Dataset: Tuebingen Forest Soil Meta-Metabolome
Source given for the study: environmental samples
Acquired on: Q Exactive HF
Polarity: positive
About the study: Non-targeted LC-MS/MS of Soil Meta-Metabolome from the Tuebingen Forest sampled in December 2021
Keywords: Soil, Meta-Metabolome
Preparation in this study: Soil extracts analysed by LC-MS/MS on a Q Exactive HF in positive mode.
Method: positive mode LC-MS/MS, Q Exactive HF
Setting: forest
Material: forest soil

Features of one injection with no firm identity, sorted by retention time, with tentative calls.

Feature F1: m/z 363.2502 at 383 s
74.0970	19
81.0703	3	C6H9+
93.0702	3	C7H9+
95.0858	3	C7H11+
105.0701	2	C8H9+
107.0859	5	C8H11+
109.1013	3	C8H13+
119.0854	2	C9H11+
151.0748	4	C9H11O2+
159.1162	3
173.1320	3
285.1848	3
303.1951	5
363.2502	100	C20H36NaO4+ (precursor)
ID: Ion C20H36NaO4+, likely [M+Na]+ of C20H36O4; structure open. This scan alone may not settle the call. Confidence 0.87.

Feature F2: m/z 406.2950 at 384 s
57.0705	10	C4H9+
74.0970	100	C4H12N+
75.1003	4
81.0701	1
95.0856	2
105.0700	2
109.1014	4
119.0854	1
121.1010	2
187.0754	3
287.2001	12	C19H27O2+
288.2034	2
315.1951	4
333.2047	2
ID: Tentative composition C24H40NO4+. Confidence 0.61.

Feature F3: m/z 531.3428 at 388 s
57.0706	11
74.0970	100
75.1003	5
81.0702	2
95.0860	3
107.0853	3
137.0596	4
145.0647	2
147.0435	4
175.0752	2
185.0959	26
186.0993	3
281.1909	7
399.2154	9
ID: Tentative composition C33H48NaO4+. This ion alone may not settle the call. Some main peaks are unassigned, so the spectrum may be mixed.

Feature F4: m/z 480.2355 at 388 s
57.0705	13	C4H9+
74.0970	100	C4H12N+
75.1003	5
93.0701	4
95.0856	4
107.0857	6	C8H11+
109.1014	4	C8H13+
119.0852	4	C9H11+
121.1008	4
133.1009	4
135.1169	4
185.0950	4
380.2191	8	C22H31NNaO3+
480.2351	34	C26H35NNaO6+ (precursor)
ID: Tentative composition C26H35NNaO6+. This ion alone may not settle the call. Confidence 0.80.

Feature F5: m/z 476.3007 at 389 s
60.0450	63	C2H6NO+
72.0813	34	C4H10N+
74.0970	86	C4H12N+
93.0703	22	C7H9+
95.0859	25	C7H11+
107.0858	26	C8H11+
121.1013	26
131.0855	26
135.1168	40
136.0756	34	C8H10NO+
147.1168	30
149.0961	100
381.2034	46
399.2131	34
ID: Tentative composition C27H42NO6+. Confidence 0.58.

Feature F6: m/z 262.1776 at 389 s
81.0704	20	C6H9+
95.0859	37	C7H11+
105.0701	27	C8H9+
107.0856	25	C8H11+
119.0854	34	C9H11+
121.1013	21
133.1011	21
145.1014	25
147.1167	28
177.0910	20
201.1637	21
247.1694	81
248.0649	29
262.1778	100	C14H25NNaO2+ (precursor)
ID: Composition C14H25NNaO2+; not identified further. This ion alone may not settle the call. Confidence 0.97.

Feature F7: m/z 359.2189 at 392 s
72.0813	17
74.0970	32
93.0702	6	C7H9+
95.0859	10	C7H11+
107.0857	12	C8H11+
109.1013	9	C8H13+
121.1015	7
133.1013	7
136.0755	22
145.1008	7
147.1167	7
171.1494	12
213.1275	12
359.2200	100	C20H32NaO4+ (precursor)
ID: Tentative composition C20H32NaO4+. This scan alone may not settle the call. Confidence 0.90.

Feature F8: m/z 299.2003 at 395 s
81.0703	17	C6H9+
95.0858	17	C7H11+
131.0855	15
133.1010	22
145.1011	34
147.0804	19	C10H11O+
197.1325	19	C15H17+
213.1271	16	C15H17O+
253.1947	30	C19H25+
259.1326	25
267.0648	100
268.0679	18
284.0674	16
299.2006	51	C20H27O2+ (precursor)
ID: Composition C20H27O2+; not identified further. Confidence 1.00.
Ranked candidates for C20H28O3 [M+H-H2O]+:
0.14 CC(C)(O)c1ccc2c(c1)CCC1C(C)(C(=O)O)CCCC21C
0.86 something else
